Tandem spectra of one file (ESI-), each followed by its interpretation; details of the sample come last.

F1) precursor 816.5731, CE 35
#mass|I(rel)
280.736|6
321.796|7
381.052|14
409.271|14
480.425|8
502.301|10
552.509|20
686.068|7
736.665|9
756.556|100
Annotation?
Best ion formula, uncertain: C44H83NO10P-. Retention 5643 s.
Peak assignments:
- 409.271 = C20H42O6P-
- 756.556 = C42H79NO8P- loss of C2H4O2

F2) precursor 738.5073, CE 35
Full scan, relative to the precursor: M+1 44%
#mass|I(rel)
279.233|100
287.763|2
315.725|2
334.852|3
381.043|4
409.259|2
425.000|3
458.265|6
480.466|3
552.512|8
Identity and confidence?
Likely formula C41H74NO8P ([M-H]-, ion C41H73NO8P-). Class: Glycerophospholipids. (p = 0.96). Retention 5652 s.
Peak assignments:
- 279.233 = C18H31O2-

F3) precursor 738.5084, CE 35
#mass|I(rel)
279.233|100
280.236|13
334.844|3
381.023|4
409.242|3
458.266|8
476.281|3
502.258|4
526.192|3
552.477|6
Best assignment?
Likely formula C41H74NO8P ([M-H]-, ion C41H73NO8P-). Class: Glycerophospholipids. (p = 0.92). Retention 5681 s.
Peak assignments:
- 279.233 = C18H31O2-
- 458.266 = C23H41NO6P-
- 502.258 = C24H41NO8P-

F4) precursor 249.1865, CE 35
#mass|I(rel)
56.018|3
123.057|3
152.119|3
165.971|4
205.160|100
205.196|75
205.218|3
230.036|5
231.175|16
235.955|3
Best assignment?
Neutral losses: H2O to 231.175, CO2 to 205.196. Candidate ion formulas, none certain: C16H25O2-, score 0.87. If right, neutral C16H26O2, [M-H]-. Assuming C16H25O2-: fragments: 231.175 C16H23O-, 205.196 C15H25-, 205.160 C14H21O-. Retention 5737 s.

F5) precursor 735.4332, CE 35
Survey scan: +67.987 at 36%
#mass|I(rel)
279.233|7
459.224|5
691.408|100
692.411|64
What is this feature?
Best ion formula, uncertain: C40H63O12-. (p = 0.65). Retention 5761 s.
Peak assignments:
- 279.233 = C18H31O2-
- 459.224 = C22H35O10-
- 691.408 = C38H59O11- loss of C2H4O
- 692.411 = C38H60O11-•

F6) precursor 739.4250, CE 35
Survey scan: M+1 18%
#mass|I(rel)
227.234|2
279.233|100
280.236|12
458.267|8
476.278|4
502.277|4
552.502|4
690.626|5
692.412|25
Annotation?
No confident match or formula. Retention 5771 s.

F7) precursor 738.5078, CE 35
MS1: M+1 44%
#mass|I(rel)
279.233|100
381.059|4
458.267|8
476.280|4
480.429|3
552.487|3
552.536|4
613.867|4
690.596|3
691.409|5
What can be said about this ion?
Likely formula C41H74NO8P ([M-H]-, ion C41H73NO8P-). Class: Glycerophospholipids. (p = 0.92). Retention 5798 s.
Peak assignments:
- 279.233 = C18H31O2-
- 458.267 = C23H41NO6P-

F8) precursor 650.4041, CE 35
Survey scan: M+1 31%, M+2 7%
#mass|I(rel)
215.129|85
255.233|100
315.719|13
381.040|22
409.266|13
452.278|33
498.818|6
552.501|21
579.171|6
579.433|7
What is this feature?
Best ion formula, uncertain: C32H61NO10P-. (p = 0.57). Retention 5802 s.
Peak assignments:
- 215.129 = C11H19O4-
- 255.233 = C16H31O2-
- 452.278 = C21H43NO7P-

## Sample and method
Listed for the study as a whole: Petroselinum crispum, blank sample
Mass spectrometer: LTQ-FT (Thermo Fisher Scientific)
Run details: treatment: greenhouse grown, 34S labeled; tissue: shoot; cultivar: Paramount
Study: LC-MS analysis of parsley
Accession: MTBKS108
